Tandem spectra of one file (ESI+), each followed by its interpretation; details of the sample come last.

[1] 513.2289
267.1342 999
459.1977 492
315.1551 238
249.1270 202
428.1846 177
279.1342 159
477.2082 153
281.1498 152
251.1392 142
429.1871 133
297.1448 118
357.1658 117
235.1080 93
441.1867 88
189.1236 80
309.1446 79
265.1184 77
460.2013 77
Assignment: Ion C20H37N2O13+, likely [M+H]+ of C20H36N2O13; structure open. A better scan would help confirm this. Retention time: 1.1 min.
Fragment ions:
  m/z 189.1236 C8H17N2O3+
  m/z 235.1080 C12H15N2O3+
  m/z 249.1270 C18H17O+
  m/z 251.1392 C13H19N2O3+
  m/z 265.1184 C13H17N2O4+
  m/z 267.1342 C13H19N2O4+
  m/z 279.1342 C14H19N2O4+
  m/z 281.1498 C14H21N2O4+
  m/z 315.1551 C14H23N2O6+
  m/z 429.1871 C19H29N2O9+ loss of CH8O4
  m/z 441.1867 C20H29N2O9+ loss of H8O4
  m/z 459.1977 C20H31N2O10+ loss of 3 H2O
  m/z 477.2082 C20H33N2O11+ loss of 2 H2O

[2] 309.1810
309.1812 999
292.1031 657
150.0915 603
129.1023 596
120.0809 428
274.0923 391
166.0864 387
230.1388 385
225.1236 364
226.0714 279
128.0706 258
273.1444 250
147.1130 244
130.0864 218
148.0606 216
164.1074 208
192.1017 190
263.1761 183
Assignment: Best ion formula, uncertain: C16H25N2O4+. Retention time: 1.1 min.
Fragment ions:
  m/z 128.0706 C6H10NO2+
  m/z 130.0864 C6H12NO2+
  m/z 147.1130 C6H15N2O2+
  m/z 148.0606 C5H10NO4+
  m/z 150.0915 C9H12NO+
  m/z 164.1074 C10H14NO+
  m/z 166.0864 C9H12NO2+
  m/z 192.1017 C11H14NO2+
  m/z 225.1236 C11H17N2O3+ loss of C5H8O
  m/z 230.1388 C11H20NO4+ loss of C5H5N
  m/z 263.1761 C15H23N2O2+ loss of CH2O2
  m/z 309.1812 C16H25N2O4+ (precursor)

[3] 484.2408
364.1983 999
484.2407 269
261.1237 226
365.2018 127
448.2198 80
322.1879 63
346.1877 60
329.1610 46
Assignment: Best ion formula, uncertain: C21H34N5O8+. Retention time: 1.1 min.
Fragment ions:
  m/z 261.1237 C14H17N2O3+
  m/z 322.1879 C15H24N5O3+
  m/z 329.1610 C16H25O7+
  m/z 448.2198 C21H30N5O6+ loss of 2 H2O
  m/z 484.2407 C21H34N5O8+ (precursor)

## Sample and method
Acquired on: Q Exactive
Extract: methanol-water (1:1)
Run type: medium control
Method: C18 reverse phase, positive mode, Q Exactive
Study: Populus trees 153 microbial isolates
